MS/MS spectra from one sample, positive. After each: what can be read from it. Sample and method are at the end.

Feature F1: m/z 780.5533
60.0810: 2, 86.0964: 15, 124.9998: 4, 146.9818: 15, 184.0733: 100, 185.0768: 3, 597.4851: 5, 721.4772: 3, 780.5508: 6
Probably PC 36:5, C44H78NO8P, as [M+H]+. Confidence 0.82. Observed at 484 s.

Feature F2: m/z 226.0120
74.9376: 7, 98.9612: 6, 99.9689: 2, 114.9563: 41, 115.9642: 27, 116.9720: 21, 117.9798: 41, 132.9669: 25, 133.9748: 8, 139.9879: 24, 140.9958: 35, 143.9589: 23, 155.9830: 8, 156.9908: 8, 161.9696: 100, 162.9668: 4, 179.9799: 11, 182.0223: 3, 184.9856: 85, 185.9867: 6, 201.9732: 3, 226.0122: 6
Reads as inorganic or metal-containing ion. Confidence 0.80. Observed at 473 s.

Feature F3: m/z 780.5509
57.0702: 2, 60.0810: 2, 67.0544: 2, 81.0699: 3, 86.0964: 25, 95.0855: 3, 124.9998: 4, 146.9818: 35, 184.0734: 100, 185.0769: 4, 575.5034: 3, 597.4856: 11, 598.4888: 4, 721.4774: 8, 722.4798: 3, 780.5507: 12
Probably PC 36:5, C44H78NO8P, as [M+H]+. Confidence 0.81. Observed at 478 s.

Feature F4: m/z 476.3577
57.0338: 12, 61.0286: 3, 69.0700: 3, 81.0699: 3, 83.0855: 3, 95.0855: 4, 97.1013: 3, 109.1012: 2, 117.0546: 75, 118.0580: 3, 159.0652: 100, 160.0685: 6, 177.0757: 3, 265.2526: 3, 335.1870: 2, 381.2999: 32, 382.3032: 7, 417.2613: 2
Tentative composition C25H50NO7+. Observed at 493 s.

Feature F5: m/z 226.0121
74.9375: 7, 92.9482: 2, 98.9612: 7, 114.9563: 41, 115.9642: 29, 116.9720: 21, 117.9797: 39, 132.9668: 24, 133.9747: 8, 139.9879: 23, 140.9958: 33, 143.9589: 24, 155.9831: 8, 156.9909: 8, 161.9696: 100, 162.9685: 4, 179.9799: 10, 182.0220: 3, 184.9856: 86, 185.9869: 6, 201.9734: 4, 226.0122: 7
Reads as inorganic or metal-containing ion. Confidence 0.80. Observed at 479 s.

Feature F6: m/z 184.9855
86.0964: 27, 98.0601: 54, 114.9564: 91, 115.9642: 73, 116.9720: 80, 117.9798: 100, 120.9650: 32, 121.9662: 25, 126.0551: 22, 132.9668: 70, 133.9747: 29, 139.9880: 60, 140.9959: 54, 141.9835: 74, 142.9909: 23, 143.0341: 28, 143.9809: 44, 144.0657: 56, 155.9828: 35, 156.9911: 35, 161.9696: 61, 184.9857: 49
Reads as inorganic or metal-containing ion. Confidence 0.65. Observed at 477 s.

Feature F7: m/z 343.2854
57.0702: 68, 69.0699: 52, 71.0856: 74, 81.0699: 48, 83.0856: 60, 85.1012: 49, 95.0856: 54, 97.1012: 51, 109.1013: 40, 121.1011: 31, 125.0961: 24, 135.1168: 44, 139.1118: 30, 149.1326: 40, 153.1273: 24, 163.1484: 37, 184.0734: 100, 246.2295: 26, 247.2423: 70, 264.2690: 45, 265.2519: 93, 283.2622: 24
Low-mass fragments fit 95.0856 C7H11+, 83.0856 C6H11+, 71.0856 C5H11+, 69.0699 C5H9+, 57.0702 C4H9+. Observed at 482 s.

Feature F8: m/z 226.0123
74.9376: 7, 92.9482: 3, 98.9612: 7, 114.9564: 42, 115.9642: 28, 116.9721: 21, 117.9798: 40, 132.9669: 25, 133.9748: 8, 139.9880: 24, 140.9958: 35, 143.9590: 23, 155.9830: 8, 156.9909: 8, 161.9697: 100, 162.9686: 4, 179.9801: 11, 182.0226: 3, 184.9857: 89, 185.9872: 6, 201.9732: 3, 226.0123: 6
Reads as inorganic or metal-containing ion. Confidence 0.80. Observed at 485 s.

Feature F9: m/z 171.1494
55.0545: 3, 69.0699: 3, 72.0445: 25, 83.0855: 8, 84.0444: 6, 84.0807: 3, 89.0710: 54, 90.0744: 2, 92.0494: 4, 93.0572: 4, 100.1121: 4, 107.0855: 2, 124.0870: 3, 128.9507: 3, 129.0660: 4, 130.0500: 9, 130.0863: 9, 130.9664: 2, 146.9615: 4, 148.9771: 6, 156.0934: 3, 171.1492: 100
C9H19N2O+; most likely C9H18N2O as [M+H]+. No structure assigned. Confidence 0.90. Observed at 487 s.
Chance of each structure for C9H18N2O [M+H]+: 3-Cyclohexyl-1,1-dimethylurea, CN(C)C(=O)NC1CCCCC1, p=0.14; something else, p=0.86

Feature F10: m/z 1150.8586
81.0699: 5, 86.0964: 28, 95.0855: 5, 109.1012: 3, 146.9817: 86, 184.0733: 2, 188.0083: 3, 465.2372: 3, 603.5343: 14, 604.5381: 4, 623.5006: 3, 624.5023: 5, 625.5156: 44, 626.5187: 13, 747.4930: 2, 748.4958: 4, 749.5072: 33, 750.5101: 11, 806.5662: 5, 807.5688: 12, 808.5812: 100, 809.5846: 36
Low-mass fragments fit 95.0855 C7H11+, 86.0964 C5H12N+, 81.0699 C6H9+. Observed at 490 s.

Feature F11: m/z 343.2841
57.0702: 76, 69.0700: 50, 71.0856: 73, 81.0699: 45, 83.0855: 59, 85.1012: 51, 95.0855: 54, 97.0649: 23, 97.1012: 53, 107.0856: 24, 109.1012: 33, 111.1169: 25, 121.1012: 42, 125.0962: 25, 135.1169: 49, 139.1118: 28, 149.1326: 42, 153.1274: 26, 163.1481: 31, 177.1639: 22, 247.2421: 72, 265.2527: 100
[M+H]+ of C20H38O4; a weak lead is 9-acetyloxyoctadecanoic acid, CCCCCCCCCC(CCCCCCCC(=O)O)OC(C)=O or something close to it. Confidence 0.52. Observed at 488 s.
Chance of each structure for C20H38O4 [M+H]+: 9-acetyloxyoctadecanoic acid, CCCCCCCCCC(CCCCCCCC(=O)O)OC(C)=O, p=0.05; 12-acetyloxyoctadecanoic acid, CCCCCCC(CCCCCCCCCCC(=O)O)OC(C)=O, p=0.05; 8-acetyloxyoctadecanoic acid, CCCCCCCCCCC(CCCCCCC(=O)O)OC(C)=O, p=0.05; 10-acetyloxyoctadecanoic acid, CCCCCCCCC(CCCCCCCCC(=O)O)OC(C)=O, p=0.03; something else, p=0.82

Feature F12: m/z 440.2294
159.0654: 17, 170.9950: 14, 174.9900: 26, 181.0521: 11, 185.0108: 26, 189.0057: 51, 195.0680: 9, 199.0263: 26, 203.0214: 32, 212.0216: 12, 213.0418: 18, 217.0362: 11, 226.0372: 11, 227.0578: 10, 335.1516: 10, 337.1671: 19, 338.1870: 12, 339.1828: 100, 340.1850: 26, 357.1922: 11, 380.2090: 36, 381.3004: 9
Losses from the precursor: C2H4O2 to 380.2090. Low-mass fragments fit 159.0654 C7H11O4+. Observed at 490 s.

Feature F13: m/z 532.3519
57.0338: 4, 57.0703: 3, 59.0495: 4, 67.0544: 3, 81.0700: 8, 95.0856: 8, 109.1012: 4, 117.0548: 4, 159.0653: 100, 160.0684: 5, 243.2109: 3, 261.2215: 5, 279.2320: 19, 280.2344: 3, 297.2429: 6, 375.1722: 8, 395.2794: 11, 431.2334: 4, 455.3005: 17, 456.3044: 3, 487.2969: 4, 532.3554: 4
Low-mass fragments fit 159.0653 C7H11O4+, 95.0856 C7H11+, 81.0700 C6H9+. Observed at 487 s.

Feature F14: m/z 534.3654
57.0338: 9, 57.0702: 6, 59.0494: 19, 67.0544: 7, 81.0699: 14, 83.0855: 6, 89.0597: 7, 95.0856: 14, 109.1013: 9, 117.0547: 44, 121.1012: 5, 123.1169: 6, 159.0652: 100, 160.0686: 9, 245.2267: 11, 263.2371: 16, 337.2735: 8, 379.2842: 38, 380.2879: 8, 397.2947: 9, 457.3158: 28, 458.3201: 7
C27H52NO9+; most likely C27H48O9 as [M+NH4]+. No structure assigned. Another ion of the same compound would help confirm this. Confidence 0.75. Observed at 476 s.

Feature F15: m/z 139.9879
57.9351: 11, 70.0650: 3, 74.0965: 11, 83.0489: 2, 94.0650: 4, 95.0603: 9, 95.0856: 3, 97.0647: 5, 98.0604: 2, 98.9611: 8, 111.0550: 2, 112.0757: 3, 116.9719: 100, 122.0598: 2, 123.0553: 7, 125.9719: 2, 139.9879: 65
Reads as inorganic or metal-containing ion. This scan alone may not settle the call. Confidence 0.78. Observed at 479 s.

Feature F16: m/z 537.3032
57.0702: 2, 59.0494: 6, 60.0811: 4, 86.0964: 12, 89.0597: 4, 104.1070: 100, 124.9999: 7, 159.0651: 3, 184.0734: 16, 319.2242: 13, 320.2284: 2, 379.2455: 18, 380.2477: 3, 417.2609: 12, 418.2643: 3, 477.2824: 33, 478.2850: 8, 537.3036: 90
Losses from the precursor: C2H4O2 to 477.2824. Low-mass fragments fit 104.1070 C5H14NO+, 86.0964 C5H12N+, 59.0494 C3H7O+. Often a marker: 104.1070 (choline); isomers are possible. Observed at 480 s.

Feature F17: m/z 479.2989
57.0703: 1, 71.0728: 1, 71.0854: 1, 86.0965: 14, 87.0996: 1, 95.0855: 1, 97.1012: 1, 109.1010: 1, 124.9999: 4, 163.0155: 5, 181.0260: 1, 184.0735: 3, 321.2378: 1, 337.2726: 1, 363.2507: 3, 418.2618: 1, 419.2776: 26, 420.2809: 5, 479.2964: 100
Losses from the precursor: C2H4O2 to 419.2776. Low-mass fragments fit 95.0855 C7H11+, 86.0965 C5H12N+, 57.0703 C4H9+. Observed at 485 s.

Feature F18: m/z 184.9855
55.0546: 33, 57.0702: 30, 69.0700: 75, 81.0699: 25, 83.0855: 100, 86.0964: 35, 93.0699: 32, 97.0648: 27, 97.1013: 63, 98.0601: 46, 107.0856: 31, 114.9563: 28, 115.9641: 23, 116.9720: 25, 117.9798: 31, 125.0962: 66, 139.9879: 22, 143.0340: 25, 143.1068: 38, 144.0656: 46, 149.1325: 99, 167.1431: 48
Reads as inorganic or metal-containing ion. This scan alone may not settle the call. Confidence 0.78. Observed at 489 s.

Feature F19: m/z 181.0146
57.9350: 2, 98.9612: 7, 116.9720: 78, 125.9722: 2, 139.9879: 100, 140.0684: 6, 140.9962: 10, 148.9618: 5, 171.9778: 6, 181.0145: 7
Reads as inorganic or metal-containing ion. Confidence 0.80. Observed at 481 s.

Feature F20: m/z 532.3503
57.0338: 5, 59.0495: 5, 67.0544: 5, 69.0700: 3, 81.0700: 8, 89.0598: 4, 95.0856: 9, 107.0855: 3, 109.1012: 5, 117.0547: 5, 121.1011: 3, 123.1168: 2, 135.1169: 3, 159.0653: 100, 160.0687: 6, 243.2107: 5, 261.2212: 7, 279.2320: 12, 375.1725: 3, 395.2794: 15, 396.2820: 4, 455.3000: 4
C27H50NO9+; most likely C27H46O9 as [M+NH4]+. No structure assigned. Another ion of the same compound would help confirm this. Confidence 0.81. Observed at 480 s.

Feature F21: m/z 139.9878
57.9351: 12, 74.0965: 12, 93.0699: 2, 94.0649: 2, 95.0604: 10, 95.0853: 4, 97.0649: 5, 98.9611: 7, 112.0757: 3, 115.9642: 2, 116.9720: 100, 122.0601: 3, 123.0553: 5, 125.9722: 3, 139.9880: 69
Reads as inorganic or metal-containing ion. This scan alone may not settle the call. Confidence 0.78. Observed at 488 s.

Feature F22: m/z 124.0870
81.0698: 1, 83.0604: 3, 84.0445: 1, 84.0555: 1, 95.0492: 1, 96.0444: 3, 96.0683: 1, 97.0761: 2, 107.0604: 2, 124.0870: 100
Losses from the precursor: NH3 to 107.0604, HCN to 97.0761. The ion is C6H10N3+. Likely class: Diazines. Confidence 1.00. Observed at 480 s.

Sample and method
Sample origin: Baboon
Mass spectrometer: Q Exactive
Study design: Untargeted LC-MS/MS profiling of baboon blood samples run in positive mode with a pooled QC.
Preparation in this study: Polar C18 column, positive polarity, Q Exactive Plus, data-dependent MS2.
Material: blood
Method: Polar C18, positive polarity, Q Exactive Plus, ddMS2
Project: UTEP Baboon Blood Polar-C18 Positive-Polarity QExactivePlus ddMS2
